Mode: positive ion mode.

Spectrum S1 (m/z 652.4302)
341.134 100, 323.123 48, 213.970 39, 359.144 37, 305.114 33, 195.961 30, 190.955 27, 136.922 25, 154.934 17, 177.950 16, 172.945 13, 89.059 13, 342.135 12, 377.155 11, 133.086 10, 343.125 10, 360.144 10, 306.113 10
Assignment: Tentative composition C32H62NO12+. Elutes at 342 s.

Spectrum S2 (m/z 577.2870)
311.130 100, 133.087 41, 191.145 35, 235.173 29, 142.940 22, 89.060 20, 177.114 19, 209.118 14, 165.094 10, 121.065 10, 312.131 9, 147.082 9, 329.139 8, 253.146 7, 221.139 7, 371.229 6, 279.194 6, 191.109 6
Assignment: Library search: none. Formula: undetermined. Fragments with one fitting formula: 121.065 C8H9O+, 89.060 C4H9O2+. Often a marker: 89.060 (polyethylene glycol unit); isomers are possible. Elutes at 355 s.

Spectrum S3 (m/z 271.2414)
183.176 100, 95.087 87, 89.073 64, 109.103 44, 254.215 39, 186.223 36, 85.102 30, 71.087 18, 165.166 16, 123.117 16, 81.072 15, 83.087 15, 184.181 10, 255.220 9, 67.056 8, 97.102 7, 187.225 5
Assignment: Tentative composition C20H31+. May be an in-source fragment. Much of the strong signal is not assigned to this ion. Elutes at 358 s.

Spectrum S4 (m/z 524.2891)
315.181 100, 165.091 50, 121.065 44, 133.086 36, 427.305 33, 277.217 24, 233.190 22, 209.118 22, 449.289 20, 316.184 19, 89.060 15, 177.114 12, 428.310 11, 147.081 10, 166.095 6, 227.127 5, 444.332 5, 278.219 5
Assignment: C24H46NO9S+; most likely C24H42O9S as [M+NH4]+. No structure assigned. Elutes at 369 s.
Peak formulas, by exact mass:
  444.332 = C24H46NO6+
  427.305 = C24H43O6+
  315.181 = C16H27O6+
  277.217 = C18H29O2+
  233.190 = C16H25O+
  227.127 = C12H19O4+
  209.118 = C12H17O3+
  121.065 = C8H9O+
  89.060 = C4H9O2+
Chance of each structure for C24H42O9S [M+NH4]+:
  CC(C)(C)CC(C)(C)c1ccc(OCCOCCOCCOCCOCCOS(=O)(=O)O)cc1 (in silico), p=0.21
  none of these, p=0.79

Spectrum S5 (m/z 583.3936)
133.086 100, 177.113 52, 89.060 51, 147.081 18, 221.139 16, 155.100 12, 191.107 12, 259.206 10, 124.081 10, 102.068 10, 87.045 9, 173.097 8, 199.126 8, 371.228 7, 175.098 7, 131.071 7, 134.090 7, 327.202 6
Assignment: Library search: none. Formula: undetermined. Fragments with one fitting formula: 89.060 C4H9O2+, 87.045 C4H7O2+. Often a marker: 89.060 (polyethylene glycol unit); isomers are possible. Elutes at 372 s.

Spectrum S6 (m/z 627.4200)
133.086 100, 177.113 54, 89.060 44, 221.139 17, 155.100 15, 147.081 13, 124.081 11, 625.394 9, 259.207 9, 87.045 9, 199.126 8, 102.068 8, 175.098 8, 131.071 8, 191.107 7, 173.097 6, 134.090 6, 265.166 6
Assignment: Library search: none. Formula: undetermined. Fragments with one fitting formula: 89.060 C4H9O2+, 87.045 C4H7O2+. Often a marker: 89.060 (polyethylene glycol unit); isomers are possible. Elutes at 373 s.

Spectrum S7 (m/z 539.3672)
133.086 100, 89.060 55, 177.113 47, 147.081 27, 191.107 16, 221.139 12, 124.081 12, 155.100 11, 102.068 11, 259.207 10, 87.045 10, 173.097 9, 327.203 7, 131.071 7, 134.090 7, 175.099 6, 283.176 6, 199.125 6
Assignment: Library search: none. Formula: undetermined. Fragments with one fitting formula: 89.060 C4H9O2+, 87.045 C4H7O2+. Often a marker: 89.060 (polyethylene glycol unit); isomers are possible. Elutes at 374 s.

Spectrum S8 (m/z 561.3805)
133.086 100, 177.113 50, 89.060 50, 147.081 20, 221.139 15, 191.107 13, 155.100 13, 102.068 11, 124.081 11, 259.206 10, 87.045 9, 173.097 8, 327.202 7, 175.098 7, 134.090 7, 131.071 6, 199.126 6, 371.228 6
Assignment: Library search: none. Formula: undetermined. Fragments with one fitting formula: 89.060 C4H9O2+, 87.045 C4H7O2+. Often a marker: 89.060 (polyethylene glycol unit); isomers are possible. Elutes at 374 s.

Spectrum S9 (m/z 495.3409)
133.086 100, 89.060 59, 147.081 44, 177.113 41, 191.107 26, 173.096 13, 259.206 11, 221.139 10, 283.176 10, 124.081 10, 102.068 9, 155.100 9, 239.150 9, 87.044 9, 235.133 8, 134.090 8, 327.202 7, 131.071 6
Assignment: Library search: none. Formula: undetermined. Fragments with one fitting formula: 89.060 C4H9O2+, 87.044 C4H7O2+. Often a marker: 89.060 (polyethylene glycol unit); isomers are possible. Elutes at 375 s.

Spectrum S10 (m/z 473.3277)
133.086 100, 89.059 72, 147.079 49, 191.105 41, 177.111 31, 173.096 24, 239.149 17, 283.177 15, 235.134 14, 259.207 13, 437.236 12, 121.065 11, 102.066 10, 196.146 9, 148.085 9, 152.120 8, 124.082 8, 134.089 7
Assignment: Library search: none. Formula: undetermined. Fragments with one fitting formula: 121.065 C8H9O+, 102.066 C3H8N3O+, 89.059 C4H9O2+. Often a marker: 89.059 (polyethylene glycol unit); isomers are possible. Elutes at 377 s.

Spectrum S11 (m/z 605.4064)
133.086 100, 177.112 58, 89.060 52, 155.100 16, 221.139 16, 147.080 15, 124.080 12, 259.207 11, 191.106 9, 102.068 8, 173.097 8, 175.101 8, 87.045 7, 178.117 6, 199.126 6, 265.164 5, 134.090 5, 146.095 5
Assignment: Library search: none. Formula: undetermined. Fragments with one fitting formula: 89.060 C4H9O2+. Often a marker: 89.060 (polyethylene glycol unit); isomers are possible. Elutes at 378 s.

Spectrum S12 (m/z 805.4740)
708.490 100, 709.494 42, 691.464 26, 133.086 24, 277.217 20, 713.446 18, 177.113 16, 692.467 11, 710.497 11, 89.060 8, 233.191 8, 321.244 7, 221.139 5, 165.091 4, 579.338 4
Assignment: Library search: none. Formula: undetermined. Fragments with one fitting formula: 89.060 C4H9O2+. Elutes at 380 s.

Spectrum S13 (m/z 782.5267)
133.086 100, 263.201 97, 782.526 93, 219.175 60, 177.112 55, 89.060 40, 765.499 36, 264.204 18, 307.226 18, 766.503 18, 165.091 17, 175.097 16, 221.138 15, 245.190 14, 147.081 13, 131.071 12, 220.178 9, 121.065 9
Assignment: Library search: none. Formula: undetermined. Precursor loses NH3 to 765.499. Fragments with one fitting formula: 121.065 C8H9O+, 89.060 C4H9O2+. Often a marker: 89.060 (polyethylene glycol unit); isomers are possible. Elutes at 388 s.

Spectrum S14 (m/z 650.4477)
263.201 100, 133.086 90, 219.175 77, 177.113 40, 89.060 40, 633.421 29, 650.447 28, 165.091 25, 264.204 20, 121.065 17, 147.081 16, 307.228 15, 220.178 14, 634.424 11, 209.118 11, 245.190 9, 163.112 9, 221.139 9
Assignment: Tentatively CCCCCCCCOc1ccc(COCCOCCOCCOCCOCCOCCOCCOCCOCCO)cc1 or a related isomer (C33H60O11, [M+NH4]+). Likely class: Benzene and substituted derivatives. Elutes at 389 s.
Peak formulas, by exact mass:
  650.447 = precursor
  633.421 = C33H61O11+
  307.228 = C19H31O3+
  263.201 = C17H27O2+
  245.190 = C17H25O+
  219.175 = C15H23O+
  209.118 = C12H17O3+
  163.112 = C11H15O+
  121.065 = C8H9O+
  89.060 = C4H9O2+

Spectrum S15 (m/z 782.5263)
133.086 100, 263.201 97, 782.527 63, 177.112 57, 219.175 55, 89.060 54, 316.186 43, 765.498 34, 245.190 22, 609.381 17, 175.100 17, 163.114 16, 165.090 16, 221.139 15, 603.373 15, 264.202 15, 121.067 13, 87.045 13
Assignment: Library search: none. Formula: undetermined. Precursor loses NH3 to 765.498. Fragments with one fitting formula: 89.060 C4H9O2+, 87.045 C4H7O2+. Often a marker: 89.060 (polyethylene glycol unit); isomers are possible. Elutes at 393 s.

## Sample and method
MS platform: maXis
Sample: run type: blank; method: C18 RP-UHPLC, Bruker maXis Impact
Data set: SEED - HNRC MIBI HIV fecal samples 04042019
